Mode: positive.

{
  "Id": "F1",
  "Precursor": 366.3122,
  "msms": [[114.0658, 127, "C4H8N3O+"], [263.2477, 150, "C17H31N2+ (C4H9NO2 lost)"], [306.2904, 63, "C19H36N3+ (C2H4O2 lost)"], [308.2678, 41], [334.2849, 999, "C20H36N3O+ (CH4O lost)"], [335.2892, 254], [366.3114, 192]]
}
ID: Best ion formula, uncertain: C21H40N3O2+. Eluted at 476 s.

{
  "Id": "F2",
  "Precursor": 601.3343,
  "msms": [[98.9845, 43, "H4O4P+"], [155.0101, 150, "C3H8O5P+"], [341.3047, 999, "C21H41O3+"], [342.3076, 246]]
}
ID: Likely the lipid LPI 18:0 (C27H53O12P, [M+H]+). Eluted at 450 s.

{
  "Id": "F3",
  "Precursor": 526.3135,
  "msms": [[155.0108, 66, "C3H8O5P+"], [173.0214, 46, "C3H10O6P+"], [184.0734, 999, "C5H15NO4P+"], [185.0772, 55], [341.3053, 395, "C21H41O3+ (C3H8NO6P lost)"], [342.3083, 111], [354.3022, 41]]
}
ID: A weak lead: LPS 18:0, C24H48NO9P, [M+H]+. Eluted at 454 s.

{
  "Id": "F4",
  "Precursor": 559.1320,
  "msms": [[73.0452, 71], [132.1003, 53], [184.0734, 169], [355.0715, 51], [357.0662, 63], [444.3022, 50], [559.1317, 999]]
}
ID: Reads as siloxane background ion. This scan alone may not settle the call. Eluted at 545 s.

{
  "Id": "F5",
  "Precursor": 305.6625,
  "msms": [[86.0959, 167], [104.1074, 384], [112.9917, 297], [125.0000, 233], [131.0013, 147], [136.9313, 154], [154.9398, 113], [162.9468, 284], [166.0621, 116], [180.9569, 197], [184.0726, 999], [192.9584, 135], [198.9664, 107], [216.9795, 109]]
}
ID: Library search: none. Formula: undetermined. Fragments with one fitting formula: 104.1074 C5H14NO+, 86.0959 C5H12N+. Eluted at 441 s.

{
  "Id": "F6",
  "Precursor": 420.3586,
  "msms": [[114.0661, 108, "C4H8N3O+"], [317.2947, 67, "C21H37N2+ (C4H9NO2 lost)"], [360.3379, 64, "C23H42N3+ (C2H4O2 lost)"], [388.3323, 999, "C24H42N3O+ (CH4O lost)"], [389.3358, 238], [420.3574, 217, "precursor"]]
}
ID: Best ion formula, uncertain: C25H46N3O2+. Eluted at 506 s.

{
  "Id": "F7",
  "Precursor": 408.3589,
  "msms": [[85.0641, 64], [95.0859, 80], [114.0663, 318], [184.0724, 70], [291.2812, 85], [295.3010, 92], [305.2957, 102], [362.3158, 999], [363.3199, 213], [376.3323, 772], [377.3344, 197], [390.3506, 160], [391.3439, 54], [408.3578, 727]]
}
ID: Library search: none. Formula candidates: C24H46N3O2+ (score 0.90, explains 49%). If right, neutral C24H45N3O2, [M+H]+. Assuming C24H46N3O2+: peaks explained: 376.3323 C23H42N3O+, 362.3158 C22H40N3O+, 305.2957 C20H37N2+, 114.0663 C4H8N3O+, 95.0859 C7H11+, 85.0641 C5H9O+. Precursor loses CH4O to 376.3323, C2H6O to 362.3158. Eluted at 514 s.

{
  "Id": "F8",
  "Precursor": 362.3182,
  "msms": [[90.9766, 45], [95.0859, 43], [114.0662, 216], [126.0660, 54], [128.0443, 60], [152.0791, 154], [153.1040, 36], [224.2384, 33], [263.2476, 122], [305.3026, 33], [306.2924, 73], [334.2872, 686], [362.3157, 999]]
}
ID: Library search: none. Formula: undetermined. Precursor loses C2H4 to 334.2872. Fragments with one fitting formula: 126.0660 C5H8N3O+, 114.0662 C4H8N3O+, 95.0859 C7H11+. Eluted at 480 s.

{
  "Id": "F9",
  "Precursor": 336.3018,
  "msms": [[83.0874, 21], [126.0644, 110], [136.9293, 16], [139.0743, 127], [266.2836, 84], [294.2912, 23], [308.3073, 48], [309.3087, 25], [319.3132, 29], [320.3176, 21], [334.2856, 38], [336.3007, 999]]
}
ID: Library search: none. Formula: undetermined. Precursor loses CO to 308.3073, C2H2O to 294.2912. Eluted at 470 s.

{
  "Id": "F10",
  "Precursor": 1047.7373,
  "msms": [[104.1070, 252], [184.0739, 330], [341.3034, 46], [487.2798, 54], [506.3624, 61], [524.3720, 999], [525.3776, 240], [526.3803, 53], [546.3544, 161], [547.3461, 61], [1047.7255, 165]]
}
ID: Ion formula C52H109N2O14P2+; adduct and structure open. Some main peaks are unassigned, so the spectrum may be mixed. Eluted at 464 s.

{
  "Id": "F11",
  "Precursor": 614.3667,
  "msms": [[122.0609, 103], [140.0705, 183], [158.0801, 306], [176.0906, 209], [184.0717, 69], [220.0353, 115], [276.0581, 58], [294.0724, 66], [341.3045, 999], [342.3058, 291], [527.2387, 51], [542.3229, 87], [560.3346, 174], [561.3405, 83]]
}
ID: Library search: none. Formula: undetermined. Precursor loses 3 H2O to 560.3346. Fragments with one fitting formula: 140.0705 C7H10NO2+. Eluted at 454 s.

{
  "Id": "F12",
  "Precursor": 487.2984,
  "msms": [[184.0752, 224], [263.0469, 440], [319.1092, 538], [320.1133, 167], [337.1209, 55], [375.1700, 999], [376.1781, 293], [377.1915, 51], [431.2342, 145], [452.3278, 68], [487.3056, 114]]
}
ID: Best ion formula, uncertain: C29H44O4P+. Eluted at 498 s.

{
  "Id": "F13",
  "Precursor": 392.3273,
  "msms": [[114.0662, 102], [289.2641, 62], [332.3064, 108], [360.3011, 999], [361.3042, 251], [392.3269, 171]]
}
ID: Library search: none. Formula candidates: C23H42N3O2+ (score 0.35, explains 79%). Precursor loses CH4O to 360.3011, C2H4O2 to 332.3064. Fragments with one fitting formula: 114.0662 C4H8N3O+. Eluted at 461 s.

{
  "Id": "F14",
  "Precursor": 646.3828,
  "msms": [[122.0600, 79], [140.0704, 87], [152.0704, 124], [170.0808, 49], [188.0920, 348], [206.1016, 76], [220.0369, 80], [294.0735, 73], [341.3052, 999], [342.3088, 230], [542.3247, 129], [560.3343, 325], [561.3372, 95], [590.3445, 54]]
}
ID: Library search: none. Formula: undetermined. Fragments with one fitting formula: 152.0704 C8H10NO2+, 140.0704 C7H10NO2+, 122.0600 C7H8NO+. Eluted at 448 s.

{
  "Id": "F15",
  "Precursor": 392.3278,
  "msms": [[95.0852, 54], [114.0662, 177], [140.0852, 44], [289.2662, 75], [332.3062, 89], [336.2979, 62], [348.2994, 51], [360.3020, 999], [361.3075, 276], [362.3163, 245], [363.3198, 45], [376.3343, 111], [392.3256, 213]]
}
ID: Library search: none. Formula candidates: C23H42N3O2+ (score 0.51, explains 63%). If right, neutral C23H41N3O2, [M+H]+. Assuming C23H42N3O2+: assigned ions: 362.3163 C22H40N3O+, 360.3020 C22H38N3O+, 332.3062 C21H38N3+, 114.0662 C4H8N3O+, 95.0852 C7H11+. Precursor loses CH2O to 362.3163, CH4O to 360.3020. Eluted at 483 s.

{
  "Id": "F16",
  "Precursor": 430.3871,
  "msms": [[85.0287, 511, "C4H5O2+"], [137.0460, 109], [144.1043, 87], [184.0730, 67], [267.2677, 54, "C18H35O+ (C7H17NO3 lost)"], [311.2948, 999, "C20H39O2+ (C5H13NO2 lost)"], [312.2973, 266], [369.2960, 84], [428.3081, 67], [428.3730, 509], [430.3820, 75]]
}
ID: Best ion formula, uncertain: C25H52NO4+. Eluted at 490 s.
Candidates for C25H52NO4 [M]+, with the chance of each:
- bis(2-hydroxyethyl)-methyl-(2-octadecanoyloxyethyl)azanium, CCCCCCCCCCCCCCCCCC(=O)OCC[N+](C)(CCO)CCO: 21%
- not listed: 79%

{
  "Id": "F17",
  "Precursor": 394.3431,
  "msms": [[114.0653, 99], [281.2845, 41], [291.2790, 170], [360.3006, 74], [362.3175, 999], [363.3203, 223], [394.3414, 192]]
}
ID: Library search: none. Formula candidates: C23H44N3O2+ (score 0.36, explains 50%). Precursor loses CH4O to 362.3175. Eluted at 525 s.

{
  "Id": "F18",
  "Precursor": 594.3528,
  "msms": [[86.0960, 51, "C5H12N+"], [104.1074, 320, "C5H14NO+"], [146.9816, 212, "C2H5NaO4P+"], [184.0726, 64], [389.3074, 62], [535.2792, 999, "C27H45NaO7P+ (C3H9N lost)"], [536.2833, 354], [537.2870, 75], [594.3533, 185, "precursor"]]
}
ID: A weak lead: LPC 22:4, C30H54NO7P, [M+Na]+. Eluted at 440 s.

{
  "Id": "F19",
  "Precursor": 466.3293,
  "msms": [[155.0086, 59], [184.0724, 138, "C5H15NO4P+"], [294.3163, 999, "C20H40N+ (C3H9O6P lost)"], [295.3195, 205], [296.3266, 47], [312.3277, 260], [313.3296, 127], [392.2977, 46], [438.3182, 90], [448.3200, 63, "C23H47NO5P+ (H2O lost)"], [463.3109, 66], [466.3322, 122, "precursor"]]
}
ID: Ion C23H49NO6P+, likely [M+H]+ of C23H48NO6P; structure open. Likely class: Glycerophospholipids. This scan alone may not settle the call. Eluted at 474 s.

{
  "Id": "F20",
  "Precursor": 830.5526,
  "msms": [[86.0951, 45], [184.0733, 999], [185.0785, 41], [647.4852, 699, "C37H68NaO7+ (C5H14NO4P lost)"], [648.4885, 288], [649.4958, 69, "C39H70O5P+ (C3H12NNaO6 lost)"], [771.4768, 524, "C39H73NaO11P+ (C3H9N lost)"], [772.4842, 327], [773.4923, 66, "C39H75NaO11P+ (C3H7N lost)"], [830.5522, 649, "precursor"]]
}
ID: Best ion formula, uncertain: C42H82NNaO11P+. Eluted at 487 s.

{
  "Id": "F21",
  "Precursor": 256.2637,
  "msms": [[88.0755, 133, "C4H10NO+ (C12H24 lost)"], [102.0898, 123], [116.1075, 49, "C6H14NO+ (C10H20 lost)"], [130.1219, 35, "C7H16NO+ (C9H18 lost)"], [256.2632, 999, "precursor"]]
}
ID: Likely Palmitamide, CCCCCCCCCCCCCCCC(N)=O or a close isomer (C16H33NO, [M+H]+). Likely class: Fatty Acyls. Eluted at 507 s.
Candidates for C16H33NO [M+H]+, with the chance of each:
- Palmitamide, CCCCCCCCCCCCCCCC(N)=O: 77%
- not listed: 23%

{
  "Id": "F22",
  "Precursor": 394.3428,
  "msms": [[71.0493, 41, "C4H7O+"], [81.0705, 37, "C6H9+"], [95.0858, 72, "C7H11+"], [109.1017, 45, "C8H13+"], [114.0664, 62, "C4H8N3O+"], [281.2843, 37, "C19H37O+ (C4H7N3O lost)"], [291.2782, 40], [336.3014, 103, "C20H38N3O+ (C3H6O lost)"], [348.3030, 28], [360.3008, 193, "C22H38N3O+ (CH6O lost)"], [361.3059, 42], [362.3159, 265, "C22H40N3O+ (CH4O lost)"], [363.3193, 68], [394.3426, 999, "precursor"]]
}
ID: Best ion formula, uncertain: C23H44N3O2+. Eluted at 484 s.

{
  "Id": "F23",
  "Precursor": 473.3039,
  "msms": [[184.0732, 84], [241.1568, 61, "C15H22NaO+"], [255.1359, 999, "C15H20NaO2+"], [256.1387, 214], [473.3032, 506, "precursor"]]
}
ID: Best ion formula, uncertain: C30H42NaO3+. Eluted at 521 s.

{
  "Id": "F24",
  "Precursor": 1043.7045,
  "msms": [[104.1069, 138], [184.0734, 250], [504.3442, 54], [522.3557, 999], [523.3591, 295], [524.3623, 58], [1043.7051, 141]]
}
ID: Ion formula C52H105N2O14P2+; adduct and structure open. Some main peaks are unassigned, so the spectrum may be mixed. Eluted at 436 s.

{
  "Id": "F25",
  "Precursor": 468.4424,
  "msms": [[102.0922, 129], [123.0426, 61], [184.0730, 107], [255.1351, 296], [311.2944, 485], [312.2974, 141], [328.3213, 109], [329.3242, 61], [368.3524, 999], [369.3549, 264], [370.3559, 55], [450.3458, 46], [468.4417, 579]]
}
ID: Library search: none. Formula candidates: C29H58NO3+ (score 0.21, explains 32%). Eluted at 519 s.

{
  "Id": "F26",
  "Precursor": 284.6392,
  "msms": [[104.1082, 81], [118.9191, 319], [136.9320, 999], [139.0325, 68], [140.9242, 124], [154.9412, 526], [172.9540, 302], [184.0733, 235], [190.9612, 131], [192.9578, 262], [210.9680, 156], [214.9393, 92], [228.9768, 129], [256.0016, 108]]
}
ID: Reads as inorganic or metal-containing ion. Eluted at 435 s.

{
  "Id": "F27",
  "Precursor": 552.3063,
  "msms": [[120.9661, 89], [184.0728, 230], [185.0759, 52], [195.0035, 153, "C3H9NaO6P+"], [389.3053, 162, "C25H41O3+ (C2H7NNaO4P lost)"], [390.3073, 58], [429.2983, 77], [491.2525, 158, "C25H41NaO6P+ (C2H7NO lost)"], [507.2178, 70], [509.2639, 999, "C25H43NaO7P+ (C2H5N lost)"], [510.2666, 311], [511.2684, 57], [525.2290, 52], [552.3052, 162, "precursor"]]
}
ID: A weak lead: LPE 22:4, C27H48NO7P, [M+Na]+. Eluted at 439 s.

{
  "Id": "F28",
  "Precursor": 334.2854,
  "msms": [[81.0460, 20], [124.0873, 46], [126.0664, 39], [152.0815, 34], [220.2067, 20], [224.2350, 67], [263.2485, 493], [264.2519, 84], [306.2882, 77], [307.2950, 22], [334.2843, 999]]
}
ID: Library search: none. Formula candidates: C20H36N3O+ (score 0.50, explains 48%). If right, neutral C20H35N3O, [M+H]+. Assuming C20H36N3O+: fragment formulas: 263.2485 C17H31N2+, 220.2067 C15H26N+, 152.0815 C7H10N3O+, 126.0664 C5H8N3O+, 124.0873 C6H10N3+. Eluted at 446 s.

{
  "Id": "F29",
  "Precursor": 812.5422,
  "msms": [[86.0962, 43, "C5H12N+"], [146.9824, 46, "C2H5NaO4P+"], [184.0732, 925], [629.4755, 999], [630.4794, 401], [631.4861, 114, "C39H68O4P+ (C3H12NNaO6 lost)"], [753.4677, 872, "C39H71NaO10P+ (C3H9N lost)"], [754.4738, 397], [755.4727, 85], [812.5400, 621, "precursor"]]
}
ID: Best ion formula, uncertain: C42H80NNaO10P+. Likely class: Glycerophospholipids. Eluted at 549 s.

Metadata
Source given for the study: food metagenome
Instrument: maXis
Study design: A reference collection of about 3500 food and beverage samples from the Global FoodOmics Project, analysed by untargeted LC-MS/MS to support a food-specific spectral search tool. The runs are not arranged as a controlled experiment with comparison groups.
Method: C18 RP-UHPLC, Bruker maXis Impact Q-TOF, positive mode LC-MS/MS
Extract: ethanol
Material: food and beverage
Project: Global Foodomics dataset 3500
Tags: food
Accession: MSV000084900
